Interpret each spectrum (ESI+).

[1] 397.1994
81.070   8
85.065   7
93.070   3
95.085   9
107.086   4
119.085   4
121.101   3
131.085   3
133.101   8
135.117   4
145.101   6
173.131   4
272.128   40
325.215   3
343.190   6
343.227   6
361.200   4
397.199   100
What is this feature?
Tentative composition C22H30NaO5+. This ion alone may not settle the call. Retention time: 3.5 min.

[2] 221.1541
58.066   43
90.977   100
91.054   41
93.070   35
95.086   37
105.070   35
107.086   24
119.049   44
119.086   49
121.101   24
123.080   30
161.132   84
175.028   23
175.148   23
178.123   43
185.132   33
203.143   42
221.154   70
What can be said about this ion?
Composition C14H21O2+; not identified further. (p = 1.00). Retention time: 3.6 min.
Assigned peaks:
221.154 precursor
203.143 C14H19O+ (loss of H2O)
185.132 C14H17+ (loss of 2 H2O)
175.148 C13H19+ (loss of CH2O2)
161.132 C12H17+ (loss of C2H4O2)
123.080 C8H11O+ (loss of C6H10O)
119.086 C9H11+
119.049 C8H7O+
107.086 C8H11+
105.070 C8H9+
95.086 C7H11+
93.070 C7H9+
91.054 C7H7+

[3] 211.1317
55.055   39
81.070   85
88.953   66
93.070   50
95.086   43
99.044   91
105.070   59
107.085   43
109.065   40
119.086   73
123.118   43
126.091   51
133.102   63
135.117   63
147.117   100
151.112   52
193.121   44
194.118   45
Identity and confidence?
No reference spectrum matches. No formula scored well. Mass differences fit H2O to 193.121, CH2O2 + H2O to 147.117. By mass alone: 151.112 C10H15O+, 147.117 C11H15+, 135.117 C10H15+, 133.102 C10H13+, 123.118 C9H15+, 119.086 C9H11+, 107.085 C8H11+, 105.070 C8H9+, 95.086 C7H11+, 93.070 C7H9+, 81.070 C6H9+, 55.055 C4H7+. Retention time: 3.5 min.

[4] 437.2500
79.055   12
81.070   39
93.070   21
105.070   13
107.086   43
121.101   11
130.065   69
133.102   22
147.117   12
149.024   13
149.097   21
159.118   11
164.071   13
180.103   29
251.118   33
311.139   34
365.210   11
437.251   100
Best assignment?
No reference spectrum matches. No formula scored well. By mass alone: 159.118 C12H15+, 149.097 C10H13O+, 147.117 C11H15+, 133.102 C10H13+, 130.065 C9H8N+, 107.086 C8H11+, 105.070 C8H9+, 93.070 C7H9+, 81.070 C6H9+, 79.055 C6H7+. Possible markers: 130.065 (indole methylene). Retention time: 3.7 min.

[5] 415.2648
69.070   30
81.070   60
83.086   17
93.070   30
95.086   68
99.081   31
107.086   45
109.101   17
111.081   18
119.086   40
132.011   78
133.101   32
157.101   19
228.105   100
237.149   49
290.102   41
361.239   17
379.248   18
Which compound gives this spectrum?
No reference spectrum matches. No formula scored well. By mass alone: 157.101 C12H13+, 133.101 C10H13+, 119.086 C9H11+, 109.101 C8H13+, 107.086 C8H11+, 95.086 C7H11+, 93.070 C7H9+, 83.086 C6H11+, 81.070 C6H9+, 69.070 C5H9+. Retention time: 3.6 min.

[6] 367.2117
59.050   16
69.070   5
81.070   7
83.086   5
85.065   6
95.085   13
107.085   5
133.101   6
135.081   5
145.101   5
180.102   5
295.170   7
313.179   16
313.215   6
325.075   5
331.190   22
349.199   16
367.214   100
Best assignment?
C20H31O6+; most likely C20H30O6 as [M+H]+. No structure assigned. (p = 0.82). Retention time: 3.5 min.
Assigned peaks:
367.214 precursor
331.190 C20H27O4+ (loss of 2 H2O)
313.179 C20H25O3+ (loss of 3 H2O)
295.170 C20H23O2+ (loss of H8O4)
145.101 C11H13+
135.081 C9H11O+
133.101 C10H13+
107.085 C8H11+
95.085 C7H11+
85.065 C5H9O+
83.086 C6H11+
81.070 C6H9+
69.070 C5H9+
59.050 C3H7O+

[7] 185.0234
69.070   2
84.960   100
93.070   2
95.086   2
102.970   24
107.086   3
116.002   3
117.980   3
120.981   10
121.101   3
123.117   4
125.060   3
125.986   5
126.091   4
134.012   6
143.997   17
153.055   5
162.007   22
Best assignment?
Likely calcium adduct ion: CaC5H9N2O3+. (p = 0.93). Retention time: 3.6 min.

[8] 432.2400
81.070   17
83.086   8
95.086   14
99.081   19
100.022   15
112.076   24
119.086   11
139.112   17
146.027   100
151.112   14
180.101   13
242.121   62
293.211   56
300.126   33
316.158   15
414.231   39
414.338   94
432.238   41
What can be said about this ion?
Tentative composition C21H38NO6S+. This scan alone may not settle the call. (p = 0.53). Retention time: 3.6 min.
Assigned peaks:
432.238 precursor
414.231 C21H36NO5S+ (loss of H2O)
316.158 C15H26NO4S+
300.126 C14H22NO4S+
293.211 C18H29O3+
242.121 C12H20NO2S+
180.101 C10H14NO2+
151.112 C10H15O+
146.027 C5H8NO2S+
139.112 C9H15O+
119.086 C9H11+
112.076 C6H10NO+
100.022 C4H6NS+
99.081 C6H11O+
95.086 C7H11+
83.086 C6H11+
81.070 C6H9+

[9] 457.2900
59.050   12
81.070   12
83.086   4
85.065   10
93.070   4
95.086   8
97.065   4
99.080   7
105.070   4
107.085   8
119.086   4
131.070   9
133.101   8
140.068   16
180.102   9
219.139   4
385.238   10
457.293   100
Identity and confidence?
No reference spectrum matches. No formula scored well. By mass alone: 133.101 C10H13+, 119.086 C9H11+, 107.085 C8H11+, 105.070 C8H9+, 95.086 C7H11+, 93.070 C7H9+, 85.065 C5H9O+, 83.086 C6H11+, 81.070 C6H9+, 59.050 C3H7O+. Retention time: 3.6 min.

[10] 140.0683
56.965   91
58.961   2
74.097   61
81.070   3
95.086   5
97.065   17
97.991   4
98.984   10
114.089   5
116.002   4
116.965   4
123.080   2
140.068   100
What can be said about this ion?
Tentative composition C5H11NNaO2+. This spectrum alone may not be enough to confirm it. Much of the strong signal is not assigned to this ion. Retention time: 3.5 min.

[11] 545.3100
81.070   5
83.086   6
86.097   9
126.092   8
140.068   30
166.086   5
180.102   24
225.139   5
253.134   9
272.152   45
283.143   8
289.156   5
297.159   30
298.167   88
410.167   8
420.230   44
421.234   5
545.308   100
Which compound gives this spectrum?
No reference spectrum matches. No formula scored well. By mass alone: 126.092 C7H12NO+, 86.097 C5H12N+, 83.086 C6H11+, 81.070 C6H9+. Retention time: 3.6 min.

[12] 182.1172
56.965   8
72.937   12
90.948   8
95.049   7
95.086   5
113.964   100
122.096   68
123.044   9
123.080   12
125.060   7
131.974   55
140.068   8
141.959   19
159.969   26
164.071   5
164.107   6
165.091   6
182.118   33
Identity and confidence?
C10H16NO2+; most likely C10H15NO2 as [M+H]+. No structure assigned. Much of the strong signal is not assigned to this ion. Retention time: 3.5 min.

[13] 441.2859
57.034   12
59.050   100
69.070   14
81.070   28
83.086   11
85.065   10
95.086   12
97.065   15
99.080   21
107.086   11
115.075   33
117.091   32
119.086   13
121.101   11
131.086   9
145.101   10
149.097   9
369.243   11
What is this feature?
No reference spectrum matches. Ranked ion formulas (unconfirmed): C24H41O7+ 0.37; C25H37N4O3+ 0.10. By mass alone: 149.097 C10H13O+, 145.101 C11H13+, 131.086 C10H11+, 119.086 C9H11+, 107.086 C8H11+, 95.086 C7H11+, 85.065 C5H9O+, 83.086 C6H11+, 81.070 C6H9+, 69.070 C5H9+, 59.050 C3H7O+, 57.034 C3H5O+. Retention time: 3.6 min.

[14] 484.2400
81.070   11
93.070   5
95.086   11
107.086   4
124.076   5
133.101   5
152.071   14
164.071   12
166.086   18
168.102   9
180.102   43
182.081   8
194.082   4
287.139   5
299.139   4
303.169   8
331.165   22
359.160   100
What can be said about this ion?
C26H34N3O6+; most likely C26H33N3O6 as [M+H]+. No structure assigned. Likely class: Tetrapyrroles and derivatives. (p = 0.89). Retention time: 3.6 min.
Assigned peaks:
359.160 C19H23N2O5+
331.165 C18H23N2O4+
303.169 C17H23N2O3+
287.139 C16H19N2O3+
182.081 C9H12NO3+
180.102 C10H14NO2+
168.102 C9H14NO2+
166.086 C9H12NO2+
164.071 C9H10NO2+
152.071 C8H10NO2+
133.101 C10H13+
124.076 C7H10NO+
95.086 C7H11+
93.070 C7H9+
81.070 C6H9+

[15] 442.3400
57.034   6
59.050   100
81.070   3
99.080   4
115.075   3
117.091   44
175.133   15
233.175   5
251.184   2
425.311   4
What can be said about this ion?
Likely PPG (7), CC(O)COC(C)COC(C)COC(C)COC(C)COC(C)COC(C)CO (C21H44O8, [M+NH4]+). Likely class: Organooxygen compounds. (p = 0.86). Retention time: 3.5 min.
Assigned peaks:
233.175 C12H25O4+
175.133 C9H19O3+
117.091 C6H13O2+
99.080 C6H11O+
59.050 C3H7O+
57.034 C3H5O+
Ranked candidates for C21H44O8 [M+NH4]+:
0.86 PPG (7), CC(O)COC(C)COC(C)COC(C)COC(C)COC(C)COC(C)CO
0.03 CC(O)COCC(C)OCC(C)OCC(C)OCC(C)OCC(C)OCC(C)O
0.11 other

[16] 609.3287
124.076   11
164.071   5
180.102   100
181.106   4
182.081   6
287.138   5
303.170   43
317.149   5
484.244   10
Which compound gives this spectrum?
C33H45N4O7+; most likely C33H44N4O7 as [M+H]+. No structure assigned. Likely class: Tetrapyrroles and derivatives. (p = 0.87). Retention time: 3.6 min.
Assigned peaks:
484.244 C26H34N3O6+
317.149 C17H21N2O4+
303.170 C17H23N2O3+
287.138 C16H19N2O3+
182.081 C9H12NO3+
180.102 C10H14NO2+
164.071 C9H10NO2+
124.076 C7H10NO+
Ranked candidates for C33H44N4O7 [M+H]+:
0.30 CCC1=C(C)C(Cc2[nH]c(Cc3[nH]c(CC4NC(=O)C(C)=C4CCO)c(C)c3CCC(=O)O)c(CCC(=O)O)c2C)NC1=O
0.04 CC=C1C(=O)NC(Cc2[nH]c(Cc3[nH]c(=CC4NC(=O)C(C)C4CC)c(=CO)c3CCC(=O)O)c(CCC(=O)O)c2C)C1C
0.04 CCC1C(=O)NC(Cc2[nH]c(Cc3[nH]c(C=C4NC(=O)C(C)C4CC)c(C)c3CCC(=O)O)c(CCC(=O)O)c2C)C1=CO
0.62 other

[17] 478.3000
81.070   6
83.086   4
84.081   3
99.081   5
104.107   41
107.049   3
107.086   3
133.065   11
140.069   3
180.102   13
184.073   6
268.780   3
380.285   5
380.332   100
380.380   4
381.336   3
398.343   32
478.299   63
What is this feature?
Tentative composition C27H44NO4S+. (p = 0.56). Retention time: 3.6 min.
Assigned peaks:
478.299 precursor
398.343 C27H44NO+ (loss of SO3)
380.332 C27H42N+ (loss of H2O4S)
180.102 C10H14NO2+
133.065 C9H9O+
104.107 C5H14NO+
99.081 C6H11O+
81.070 C6H9+

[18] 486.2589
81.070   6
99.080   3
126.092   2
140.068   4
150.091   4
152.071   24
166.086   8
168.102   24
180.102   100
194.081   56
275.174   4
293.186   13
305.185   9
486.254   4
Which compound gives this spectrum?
C26H36N3O6+; most likely C26H35N3O6 as [M+H]+. No structure assigned. (p = 0.80). Retention time: 3.6 min.
Assigned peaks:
305.185 C17H25N2O3+
293.186 C16H25N2O3+
194.081 C10H12NO3+
180.102 C10H14NO2+
168.102 C9H14NO2+
166.086 C9H12NO2+
152.071 C8H10NO2+
150.091 C9H12NO+
81.070 C6H9+
Ranked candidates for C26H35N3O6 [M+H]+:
0.12 CCC1C(=O)NC(Cc2[nH]c(Cc3[nH]c(C=O)c(C)c3CCC(=O)O)c(CCC(=O)O)c2C)C1C (in silico)
0.88 other

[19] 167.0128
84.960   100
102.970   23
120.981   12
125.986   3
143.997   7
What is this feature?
Likely calcium adduct ion: CaC5H7N2O2+. (p = 0.89). Retention time: 3.6 min.

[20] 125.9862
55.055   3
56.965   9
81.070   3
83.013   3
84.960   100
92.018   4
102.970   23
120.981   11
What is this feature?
Likely calcium adduct ion: CaC3H4NO2+. (p = 0.65). Retention time: 3.6 min.

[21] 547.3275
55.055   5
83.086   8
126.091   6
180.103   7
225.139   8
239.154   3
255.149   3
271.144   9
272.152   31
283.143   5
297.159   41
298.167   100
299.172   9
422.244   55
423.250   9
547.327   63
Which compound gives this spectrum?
Tentative composition C32H43N4O4+. This scan alone may not settle the call. (p = 0.68). Retention time: 3.5 min.
Assigned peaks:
547.327 precursor
422.244 C25H32N3O3+
298.167 C18H22N2O2+•
297.159 C18H21N2O2+
283.143 C17H19N2O2+
272.152 C16H20N2O2+•
271.144 C16H19N2O2+
225.139 C15H17N2+
180.103 C10H14NO2+
126.091 C7H12NO+
83.086 C6H11+
55.055 C4H7+

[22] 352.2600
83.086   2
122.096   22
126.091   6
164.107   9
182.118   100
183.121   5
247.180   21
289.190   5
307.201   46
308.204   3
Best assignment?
Tentative composition C19H34N3O3+. (p = 0.82). Retention time: 3.5 min.
Assigned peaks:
307.201 C17H27N2O3+ (loss of C2H7N)
289.190 C17H25N2O2+ (loss of C2H9NO)
247.180 C15H23N2O+
182.118 C10H16NO2+
164.107 C10H14NO+
126.091 C7H12NO+
122.096 C8H12N+

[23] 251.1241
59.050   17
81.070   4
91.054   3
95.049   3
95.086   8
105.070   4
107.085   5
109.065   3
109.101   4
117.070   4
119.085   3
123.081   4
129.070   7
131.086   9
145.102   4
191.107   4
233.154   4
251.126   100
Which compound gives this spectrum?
Tentative composition C12H20NaO4+. This spectrum alone may not be enough to confirm it. (p = 0.50). Retention time: 3.5 min.
Assigned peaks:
251.126 precursor
191.107 C12H15O2+ (loss of H5NaO2)
145.102 C11H13+
131.086 C10H11+
129.070 C10H9+
123.081 C8H11O+
119.085 C9H11+
117.070 C9H9+
109.101 C8H13+
109.065 C7H9O+
107.085 C8H11+
105.070 C8H9+
95.086 C7H11+
95.049 C6H7O+
91.054 C7H7+
81.070 C6H9+
59.050 C3H7O+

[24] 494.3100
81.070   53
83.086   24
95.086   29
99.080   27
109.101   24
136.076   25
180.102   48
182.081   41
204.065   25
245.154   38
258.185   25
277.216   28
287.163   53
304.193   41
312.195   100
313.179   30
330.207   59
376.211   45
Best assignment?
C27H44NO7+; most likely C27H43NO7 as [M+H]+. No structure assigned. This scan alone may not settle the call. (p = 0.78). Retention time: 3.6 min.
Assigned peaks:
376.211 C21H30NO5+
330.207 C20H28NO3+
312.195 C17H28O5+•
304.193 C18H26NO3+
277.216 C18H29O2+
258.185 C17H24NO+
245.154 C16H21O2+
204.065 C11H10NO3+
182.081 C9H12NO3+
180.102 C10H14NO2+
136.076 C8H10NO+
109.101 C8H13+
99.080 C6H11O+
95.086 C7H11+
83.086 C6H11+
81.070 C6H9+

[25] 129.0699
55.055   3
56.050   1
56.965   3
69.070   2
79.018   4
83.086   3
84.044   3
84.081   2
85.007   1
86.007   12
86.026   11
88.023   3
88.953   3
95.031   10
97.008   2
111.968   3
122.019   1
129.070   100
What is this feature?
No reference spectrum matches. No formula scored well. By mass alone: 55.055 C4H7+. Retention time: 3.5 min.

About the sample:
Acquired on: Q Exactive
Method: C18 positive ESI, Q Exactive
Run type: blank
Title: Amerindians UrbanizationGradient
Tags: feces, urine, skin, urban
